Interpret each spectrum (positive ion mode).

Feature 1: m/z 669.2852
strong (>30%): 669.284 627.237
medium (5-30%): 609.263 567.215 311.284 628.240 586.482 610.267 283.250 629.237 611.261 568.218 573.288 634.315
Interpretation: Neutral losses: C3H6 to 627.237, C2H4O2 to 609.263. Eluted at 6.9 min.

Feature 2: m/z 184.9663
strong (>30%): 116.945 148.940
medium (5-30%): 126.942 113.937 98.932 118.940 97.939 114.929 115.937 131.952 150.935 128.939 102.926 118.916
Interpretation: Reads as inorganic or metal-containing ion. Eluted at 9.7 min.

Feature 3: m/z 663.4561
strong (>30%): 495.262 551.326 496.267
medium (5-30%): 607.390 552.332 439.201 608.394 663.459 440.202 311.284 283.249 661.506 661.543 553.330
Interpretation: The ion is C42H64O4P+. A better scan would help confirm this. Eluted at 8.0 min.

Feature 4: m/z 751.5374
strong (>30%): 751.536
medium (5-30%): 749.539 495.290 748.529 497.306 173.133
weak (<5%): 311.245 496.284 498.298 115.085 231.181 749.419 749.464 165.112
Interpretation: Fragments with one fitting formula: 173.133 C13H17+. Eluted at 7.4 min.

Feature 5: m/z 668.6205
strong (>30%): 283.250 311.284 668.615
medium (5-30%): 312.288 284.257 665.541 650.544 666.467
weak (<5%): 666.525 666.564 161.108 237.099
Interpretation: Ion formula probably C41H82NO5+. The call may need more than this one scan. Eluted at 8.3 min.

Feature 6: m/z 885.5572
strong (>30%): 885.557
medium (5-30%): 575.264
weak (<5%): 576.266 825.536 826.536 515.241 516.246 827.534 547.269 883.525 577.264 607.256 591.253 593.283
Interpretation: Ion formula probably C55H73N4O6+. The call may need more than this one scan. Eluted at 8.9 min.
Annotated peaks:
515.241 C30H33N3O5+•
547.269 C34H35N4O3+
575.264 C35H35N4O4+
607.256 C35H35N4O6+
827.534 C54H71N2O5+ loss of CH2N2O
885.557 C55H73N4O6+ (precursor)

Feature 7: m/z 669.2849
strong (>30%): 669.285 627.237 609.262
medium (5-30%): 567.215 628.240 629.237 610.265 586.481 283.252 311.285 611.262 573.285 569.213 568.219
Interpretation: Neutral losses: C3H6 to 627.237, C2H4O2 to 609.262. Eluted at 6.9 min.

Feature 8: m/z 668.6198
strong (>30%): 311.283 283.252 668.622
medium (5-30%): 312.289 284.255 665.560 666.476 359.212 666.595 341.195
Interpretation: Ion formula probably C41H82NO5+. The call may need more than this one scan. Eluted at 8.7 min.

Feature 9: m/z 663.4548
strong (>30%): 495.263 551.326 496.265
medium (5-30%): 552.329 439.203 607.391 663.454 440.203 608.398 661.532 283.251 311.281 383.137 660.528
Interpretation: The ion is C42H64O4P+. A better scan would help confirm this. Eluted at 7.9 min.

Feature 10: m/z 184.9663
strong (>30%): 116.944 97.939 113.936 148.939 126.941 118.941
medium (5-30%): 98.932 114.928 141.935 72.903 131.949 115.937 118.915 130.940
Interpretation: Reads as inorganic or metal-containing ion. Eluted at 9.9 min.

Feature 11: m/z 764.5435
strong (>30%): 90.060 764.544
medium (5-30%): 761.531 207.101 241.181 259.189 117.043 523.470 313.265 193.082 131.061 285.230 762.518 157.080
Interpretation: Fragments with one fitting formula: 131.061 C8H7N2+. Eluted at 7.3 min.

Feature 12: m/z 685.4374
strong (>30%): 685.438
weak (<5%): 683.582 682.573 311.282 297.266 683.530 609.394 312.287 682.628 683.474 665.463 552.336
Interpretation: Ion formula probably C42H63NaO4P+. This ion alone may not settle the call. Eluted at 7.9 min.

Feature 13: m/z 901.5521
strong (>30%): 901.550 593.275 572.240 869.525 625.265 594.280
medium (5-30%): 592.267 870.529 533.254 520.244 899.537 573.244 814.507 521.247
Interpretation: Neutral losses: CH4O to 869.525. Eluted at 7.6 min.

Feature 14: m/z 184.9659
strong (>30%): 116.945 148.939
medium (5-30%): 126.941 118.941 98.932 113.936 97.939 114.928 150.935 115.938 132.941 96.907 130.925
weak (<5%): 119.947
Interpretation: Reads as inorganic or metal-containing ion. Eluted at 9.7 min.

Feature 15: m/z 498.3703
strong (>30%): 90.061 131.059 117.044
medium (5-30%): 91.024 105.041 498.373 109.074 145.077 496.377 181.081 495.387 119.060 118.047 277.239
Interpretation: Fragments with one fitting formula: 119.060 C7H7N2+. Eluted at 7.0 min.

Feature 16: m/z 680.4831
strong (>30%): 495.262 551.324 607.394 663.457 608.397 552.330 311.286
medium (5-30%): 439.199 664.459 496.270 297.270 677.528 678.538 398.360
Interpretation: Ion formula probably C42H67NO4P+. A better scan would help confirm this. Eluted at 8.1 min.

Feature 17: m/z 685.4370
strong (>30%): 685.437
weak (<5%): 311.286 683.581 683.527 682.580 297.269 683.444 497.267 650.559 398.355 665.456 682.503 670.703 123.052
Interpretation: The ion is C42H63NaO4P+. This ion alone may not settle the call. Eluted at 7.9 min.

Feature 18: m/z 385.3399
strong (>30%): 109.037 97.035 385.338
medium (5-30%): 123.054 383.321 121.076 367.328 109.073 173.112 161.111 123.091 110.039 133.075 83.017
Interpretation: Neutral losses: H2O to 367.328. Fragments with one fitting formula: 121.076 C7H9N2+. Eluted at 7.1 min.

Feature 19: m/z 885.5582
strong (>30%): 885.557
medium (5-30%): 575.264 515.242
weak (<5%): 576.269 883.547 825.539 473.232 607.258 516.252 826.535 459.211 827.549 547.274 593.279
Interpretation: Ion formula probably C55H73N4O6+. The call may need more than this one scan. Eluted at 8.8 min.
Annotated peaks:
459.211 C36H27+
575.264 C35H35N4O4+
827.549 C53H71N4O4+ loss of C2H2O2
885.557 C55H73N4O6+ (precursor)

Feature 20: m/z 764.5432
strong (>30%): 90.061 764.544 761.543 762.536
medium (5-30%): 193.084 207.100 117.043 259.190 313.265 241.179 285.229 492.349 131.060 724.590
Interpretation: Fragments with one fitting formula: 131.060 C8H7N2+. Eluted at 7.4 min.

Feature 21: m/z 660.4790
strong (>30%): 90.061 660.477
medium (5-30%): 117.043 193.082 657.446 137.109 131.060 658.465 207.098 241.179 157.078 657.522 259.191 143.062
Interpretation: Fragments with one fitting formula: 131.060 C8H7N2+. Eluted at 6.9 min.

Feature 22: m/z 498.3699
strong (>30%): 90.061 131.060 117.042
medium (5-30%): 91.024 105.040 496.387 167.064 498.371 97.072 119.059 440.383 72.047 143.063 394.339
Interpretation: Fragments with one fitting formula: 131.060 C8H7N2+. Eluted at 7.0 min.

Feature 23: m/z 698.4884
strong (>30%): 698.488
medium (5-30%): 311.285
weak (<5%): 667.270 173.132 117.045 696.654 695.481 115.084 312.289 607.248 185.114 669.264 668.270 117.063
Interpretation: Fragments with one fitting formula: 173.132 C13H17+, 117.045 C7H5N2+. Eluted at 7.0 min.

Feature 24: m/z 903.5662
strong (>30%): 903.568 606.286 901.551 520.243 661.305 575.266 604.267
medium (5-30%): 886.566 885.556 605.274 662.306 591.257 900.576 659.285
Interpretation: Ion formula probably C55H75N4O7+. The call may need more than this one scan. Eluted at 8.2 min.
Annotated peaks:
520.243 C29H34N3O6+
575.266 C35H35N4O4+
605.274 C36H37N4O5+
606.286 C38H40NO6+
659.285 C41H41NO7+•
661.305 C41H43NO7+•
903.568 C55H75N4O7+ (precursor)

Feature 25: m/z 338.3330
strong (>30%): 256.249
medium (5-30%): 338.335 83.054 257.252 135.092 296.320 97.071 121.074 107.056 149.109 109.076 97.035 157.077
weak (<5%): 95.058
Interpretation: Fragments with one fitting formula: 135.092 C8H11N2+, 109.076 C6H9N2+. Eluted at 6.9 min.

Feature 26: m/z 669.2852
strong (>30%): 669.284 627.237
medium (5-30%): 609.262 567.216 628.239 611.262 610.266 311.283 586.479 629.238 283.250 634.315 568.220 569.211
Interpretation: Neutral losses: C3H6 to 627.237, C2H4O2 to 609.262. Eluted at 6.8 min.

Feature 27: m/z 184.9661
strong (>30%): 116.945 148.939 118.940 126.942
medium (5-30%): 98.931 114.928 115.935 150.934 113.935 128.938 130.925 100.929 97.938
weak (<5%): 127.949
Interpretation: Reads as inorganic or metal-containing ion. Eluted at 9.7 min.

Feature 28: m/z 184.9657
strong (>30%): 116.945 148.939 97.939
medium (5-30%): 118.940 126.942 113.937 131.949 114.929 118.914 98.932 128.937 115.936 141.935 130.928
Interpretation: Reads as inorganic or metal-containing ion. Eluted at 9.9 min.

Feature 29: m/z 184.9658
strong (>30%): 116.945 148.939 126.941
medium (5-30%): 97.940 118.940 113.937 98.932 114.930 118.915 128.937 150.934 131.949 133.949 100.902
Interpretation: Reads as inorganic or metal-containing ion. Eluted at 9.8 min.

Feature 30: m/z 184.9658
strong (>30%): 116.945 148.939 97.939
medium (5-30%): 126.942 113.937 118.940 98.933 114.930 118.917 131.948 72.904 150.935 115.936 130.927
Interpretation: Reads as inorganic or metal-containing ion. Eluted at 9.9 min.

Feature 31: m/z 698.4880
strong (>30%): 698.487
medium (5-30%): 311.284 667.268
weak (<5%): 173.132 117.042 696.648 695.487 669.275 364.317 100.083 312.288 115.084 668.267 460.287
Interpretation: Fragments with one fitting formula: 173.132 C13H17+. Eluted at 6.9 min.

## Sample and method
Organism: Moorena bouillonii
Instrument: impact HD
Sample metadata: material: cyanobacterial biomass; setting: Guam; shrimp association: nonshrimp; extract: dichloromethane-methanol (2:1); latitude and longitude as deposited: 13.44 N, 144.64 E
Project: Moorena bouillonii extracts
